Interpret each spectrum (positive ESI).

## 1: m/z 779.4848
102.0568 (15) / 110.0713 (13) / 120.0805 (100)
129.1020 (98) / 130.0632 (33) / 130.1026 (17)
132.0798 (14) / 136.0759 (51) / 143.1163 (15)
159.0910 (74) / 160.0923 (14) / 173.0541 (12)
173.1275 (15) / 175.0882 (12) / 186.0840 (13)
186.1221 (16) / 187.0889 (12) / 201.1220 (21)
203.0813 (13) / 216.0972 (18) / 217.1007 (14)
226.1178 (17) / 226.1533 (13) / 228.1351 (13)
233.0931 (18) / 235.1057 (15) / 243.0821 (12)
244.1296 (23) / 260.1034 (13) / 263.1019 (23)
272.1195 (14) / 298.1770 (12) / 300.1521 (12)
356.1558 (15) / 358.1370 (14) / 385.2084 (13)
Low-mass fragments fit 173.0541 C6H9N2O4+. RT = 360 s

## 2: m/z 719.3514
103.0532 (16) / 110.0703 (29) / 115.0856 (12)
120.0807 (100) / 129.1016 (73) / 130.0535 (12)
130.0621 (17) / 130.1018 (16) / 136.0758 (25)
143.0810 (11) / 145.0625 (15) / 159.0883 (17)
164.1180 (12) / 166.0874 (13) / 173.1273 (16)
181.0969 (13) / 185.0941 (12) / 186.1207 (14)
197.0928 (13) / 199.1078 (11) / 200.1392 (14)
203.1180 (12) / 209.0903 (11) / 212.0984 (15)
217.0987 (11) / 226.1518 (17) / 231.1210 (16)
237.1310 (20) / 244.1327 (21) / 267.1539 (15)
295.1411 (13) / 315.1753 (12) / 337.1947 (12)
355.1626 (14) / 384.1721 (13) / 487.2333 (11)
Low-mass fragments fit 115.0856 C5H11N2O+. RT = 363 s

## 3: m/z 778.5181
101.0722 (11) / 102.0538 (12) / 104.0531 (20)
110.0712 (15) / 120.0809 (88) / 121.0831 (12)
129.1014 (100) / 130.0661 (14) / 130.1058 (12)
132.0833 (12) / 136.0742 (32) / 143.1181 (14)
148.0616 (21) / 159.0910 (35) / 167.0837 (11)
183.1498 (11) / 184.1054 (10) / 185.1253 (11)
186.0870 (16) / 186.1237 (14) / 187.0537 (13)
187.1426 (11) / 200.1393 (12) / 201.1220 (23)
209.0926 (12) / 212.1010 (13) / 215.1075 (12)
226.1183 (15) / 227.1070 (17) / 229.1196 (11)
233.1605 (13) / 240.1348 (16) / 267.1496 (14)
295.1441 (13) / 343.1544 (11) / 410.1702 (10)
Low-mass fragments fit 102.0538 C4H8NO2+. RT = 365 s

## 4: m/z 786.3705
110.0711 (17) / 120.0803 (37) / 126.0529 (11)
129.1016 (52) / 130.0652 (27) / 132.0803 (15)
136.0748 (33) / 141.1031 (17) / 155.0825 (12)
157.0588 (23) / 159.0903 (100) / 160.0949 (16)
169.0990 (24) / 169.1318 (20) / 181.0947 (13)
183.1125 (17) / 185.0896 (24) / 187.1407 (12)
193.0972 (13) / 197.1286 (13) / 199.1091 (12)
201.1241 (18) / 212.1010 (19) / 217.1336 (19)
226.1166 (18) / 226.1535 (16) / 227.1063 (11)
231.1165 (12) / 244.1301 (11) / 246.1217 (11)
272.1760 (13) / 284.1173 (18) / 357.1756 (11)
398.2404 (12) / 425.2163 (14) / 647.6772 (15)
Low-mass fragments fit 141.1031 C7H13N2O+, 132.0803 C9H10N+, 130.0652 C9H8N+. Commonly read as 130.0652 (indole methylene), though other structures fit. RT = 367 s

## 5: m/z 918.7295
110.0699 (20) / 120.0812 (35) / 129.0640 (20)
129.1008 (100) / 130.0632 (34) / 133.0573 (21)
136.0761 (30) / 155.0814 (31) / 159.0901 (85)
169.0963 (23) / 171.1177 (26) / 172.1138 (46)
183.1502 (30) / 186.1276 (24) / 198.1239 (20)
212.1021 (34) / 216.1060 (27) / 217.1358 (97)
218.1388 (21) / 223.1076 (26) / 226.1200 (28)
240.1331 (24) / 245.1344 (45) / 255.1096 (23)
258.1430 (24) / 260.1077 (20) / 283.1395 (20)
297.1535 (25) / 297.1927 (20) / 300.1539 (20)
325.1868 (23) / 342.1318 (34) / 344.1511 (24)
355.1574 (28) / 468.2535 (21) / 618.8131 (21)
Low-mass fragments fit 136.0761 C8H10NO+. Commonly read as 136.0761 (tyrosine immonium), though other structures fit. RT = 367 s

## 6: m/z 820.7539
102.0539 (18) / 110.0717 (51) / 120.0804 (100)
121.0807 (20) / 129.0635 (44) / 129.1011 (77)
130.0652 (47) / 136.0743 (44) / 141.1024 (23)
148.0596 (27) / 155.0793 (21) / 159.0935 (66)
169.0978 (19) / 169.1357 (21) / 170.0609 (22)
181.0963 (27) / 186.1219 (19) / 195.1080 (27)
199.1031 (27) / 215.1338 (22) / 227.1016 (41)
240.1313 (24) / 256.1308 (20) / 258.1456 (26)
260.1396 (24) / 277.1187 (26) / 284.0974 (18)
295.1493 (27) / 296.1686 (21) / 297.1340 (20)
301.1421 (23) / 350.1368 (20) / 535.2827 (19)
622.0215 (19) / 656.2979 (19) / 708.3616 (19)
Low-mass fragments fit 130.0652 C9H8N+, 102.0539 C4H8NO2+. Commonly read as 130.0652 (indole methylene), though other structures fit. RT = 368 s

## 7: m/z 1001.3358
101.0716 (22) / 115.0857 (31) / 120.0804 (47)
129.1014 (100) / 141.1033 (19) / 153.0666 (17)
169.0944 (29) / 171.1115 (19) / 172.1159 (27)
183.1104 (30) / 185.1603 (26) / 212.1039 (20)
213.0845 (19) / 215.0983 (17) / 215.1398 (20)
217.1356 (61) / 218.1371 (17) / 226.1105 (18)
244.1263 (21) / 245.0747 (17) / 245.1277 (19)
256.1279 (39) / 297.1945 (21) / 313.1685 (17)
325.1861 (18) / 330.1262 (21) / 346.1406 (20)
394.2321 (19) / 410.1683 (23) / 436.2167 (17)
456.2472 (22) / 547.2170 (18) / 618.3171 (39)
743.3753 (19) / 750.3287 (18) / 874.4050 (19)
Low-mass fragments fit 115.0857 C5H11N2O+, 101.0716 C4H9N2O+. RT = 373 s

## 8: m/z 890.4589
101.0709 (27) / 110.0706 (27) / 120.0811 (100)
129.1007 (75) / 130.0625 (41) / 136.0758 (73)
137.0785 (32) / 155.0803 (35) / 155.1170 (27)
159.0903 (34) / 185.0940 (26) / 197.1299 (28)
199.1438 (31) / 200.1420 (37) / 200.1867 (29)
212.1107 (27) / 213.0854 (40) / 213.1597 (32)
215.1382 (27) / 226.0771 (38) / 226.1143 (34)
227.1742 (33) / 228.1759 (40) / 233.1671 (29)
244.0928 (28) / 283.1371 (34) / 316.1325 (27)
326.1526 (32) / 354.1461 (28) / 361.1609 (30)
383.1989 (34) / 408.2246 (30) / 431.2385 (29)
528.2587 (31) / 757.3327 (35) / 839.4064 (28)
Low-mass fragments fit 101.0709 C4H9N2O+. RT = 374 s

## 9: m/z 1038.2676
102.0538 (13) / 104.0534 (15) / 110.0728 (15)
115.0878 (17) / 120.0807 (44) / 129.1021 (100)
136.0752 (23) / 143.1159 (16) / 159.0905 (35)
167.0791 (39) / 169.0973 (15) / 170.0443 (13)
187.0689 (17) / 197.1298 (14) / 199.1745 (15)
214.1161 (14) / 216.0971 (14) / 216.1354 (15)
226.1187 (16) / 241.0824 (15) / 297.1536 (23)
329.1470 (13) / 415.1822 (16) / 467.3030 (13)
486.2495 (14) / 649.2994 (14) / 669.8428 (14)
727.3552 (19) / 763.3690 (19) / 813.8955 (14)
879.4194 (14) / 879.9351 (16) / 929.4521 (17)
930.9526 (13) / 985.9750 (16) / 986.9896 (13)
Low-mass fragments fit 102.0538 C4H8NO2+. RT = 375 s

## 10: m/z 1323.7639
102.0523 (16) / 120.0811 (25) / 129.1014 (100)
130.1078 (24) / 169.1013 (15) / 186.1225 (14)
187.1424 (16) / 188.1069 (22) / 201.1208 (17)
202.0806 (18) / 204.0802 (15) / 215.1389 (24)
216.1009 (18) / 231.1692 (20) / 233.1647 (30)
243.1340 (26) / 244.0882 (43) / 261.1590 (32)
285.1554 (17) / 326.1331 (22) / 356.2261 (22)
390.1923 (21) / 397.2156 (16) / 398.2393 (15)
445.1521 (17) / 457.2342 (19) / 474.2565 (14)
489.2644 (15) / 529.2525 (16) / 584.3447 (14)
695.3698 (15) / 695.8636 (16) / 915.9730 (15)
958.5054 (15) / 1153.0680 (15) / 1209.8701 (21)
Low-mass fragments fit 169.1013 C13H13+. RT = 384 s

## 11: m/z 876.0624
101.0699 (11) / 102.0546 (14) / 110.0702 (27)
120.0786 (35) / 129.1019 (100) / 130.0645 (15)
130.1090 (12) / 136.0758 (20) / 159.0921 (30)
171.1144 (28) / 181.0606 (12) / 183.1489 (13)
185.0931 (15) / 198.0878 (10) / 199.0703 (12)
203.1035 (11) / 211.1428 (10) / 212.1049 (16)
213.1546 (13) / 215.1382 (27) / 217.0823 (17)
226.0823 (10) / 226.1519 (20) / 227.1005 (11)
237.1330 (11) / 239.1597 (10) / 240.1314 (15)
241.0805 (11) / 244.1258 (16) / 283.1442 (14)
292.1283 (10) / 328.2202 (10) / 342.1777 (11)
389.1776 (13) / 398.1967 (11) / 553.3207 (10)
Low-mass fragments fit 130.0645 C9H8N+, 102.0546 C4H8NO2+, 101.0699 C4H9N2O+. RT = 388 s

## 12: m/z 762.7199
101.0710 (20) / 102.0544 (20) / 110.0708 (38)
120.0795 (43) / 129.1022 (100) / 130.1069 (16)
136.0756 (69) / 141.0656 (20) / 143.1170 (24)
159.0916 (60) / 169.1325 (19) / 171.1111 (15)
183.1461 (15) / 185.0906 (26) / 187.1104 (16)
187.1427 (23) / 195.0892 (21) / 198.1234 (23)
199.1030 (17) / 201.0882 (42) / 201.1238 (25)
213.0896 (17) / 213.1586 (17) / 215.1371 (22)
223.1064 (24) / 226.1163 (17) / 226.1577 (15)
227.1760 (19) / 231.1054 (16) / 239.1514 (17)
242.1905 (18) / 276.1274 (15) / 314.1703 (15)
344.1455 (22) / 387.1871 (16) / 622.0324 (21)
Low-mass fragments fit 102.0544 C4H8NO2+, 101.0710 C4H9N2O+. RT = 389 s

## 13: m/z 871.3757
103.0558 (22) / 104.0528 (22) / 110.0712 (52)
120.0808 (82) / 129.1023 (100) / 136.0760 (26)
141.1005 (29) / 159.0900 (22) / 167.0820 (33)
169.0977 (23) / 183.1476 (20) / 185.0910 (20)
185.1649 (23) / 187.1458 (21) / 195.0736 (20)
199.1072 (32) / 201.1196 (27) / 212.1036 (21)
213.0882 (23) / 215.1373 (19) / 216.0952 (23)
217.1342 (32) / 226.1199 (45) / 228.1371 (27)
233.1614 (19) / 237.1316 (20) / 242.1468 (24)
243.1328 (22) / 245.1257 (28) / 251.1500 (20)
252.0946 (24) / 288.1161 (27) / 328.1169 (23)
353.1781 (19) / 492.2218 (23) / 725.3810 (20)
No confident match or formula. RT = 392 s

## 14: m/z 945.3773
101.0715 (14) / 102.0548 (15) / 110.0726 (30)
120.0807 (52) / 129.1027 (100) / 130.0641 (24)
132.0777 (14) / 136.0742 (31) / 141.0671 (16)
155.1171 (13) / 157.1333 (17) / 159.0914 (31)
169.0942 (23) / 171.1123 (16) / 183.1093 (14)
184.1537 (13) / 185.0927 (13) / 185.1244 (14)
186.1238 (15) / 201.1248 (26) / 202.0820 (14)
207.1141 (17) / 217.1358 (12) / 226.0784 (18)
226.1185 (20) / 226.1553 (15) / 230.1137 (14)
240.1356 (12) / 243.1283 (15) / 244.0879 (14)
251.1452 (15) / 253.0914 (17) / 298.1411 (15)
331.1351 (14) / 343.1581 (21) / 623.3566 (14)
Low-mass fragments fit 102.0548 C4H8NO2+, 101.0715 C4H9N2O+. RT = 393 s

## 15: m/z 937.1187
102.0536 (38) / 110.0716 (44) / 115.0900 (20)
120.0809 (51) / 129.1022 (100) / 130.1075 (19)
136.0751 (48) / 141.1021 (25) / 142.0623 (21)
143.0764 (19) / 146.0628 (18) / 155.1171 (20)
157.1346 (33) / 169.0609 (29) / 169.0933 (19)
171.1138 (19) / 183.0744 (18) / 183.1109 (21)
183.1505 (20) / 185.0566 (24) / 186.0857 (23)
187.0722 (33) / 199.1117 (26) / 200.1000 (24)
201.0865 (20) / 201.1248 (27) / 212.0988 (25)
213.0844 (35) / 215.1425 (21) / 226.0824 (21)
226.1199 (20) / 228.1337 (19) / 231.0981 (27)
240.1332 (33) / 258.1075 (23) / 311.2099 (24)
Low-mass fragments fit 102.0536 C4H8NO2+. RT = 394 s

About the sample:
Species: Homo sapiens
Acquired on: maXis
Method: aqueous extract, maXis
Material: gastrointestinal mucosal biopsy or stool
Study: Human dataset
MassIVE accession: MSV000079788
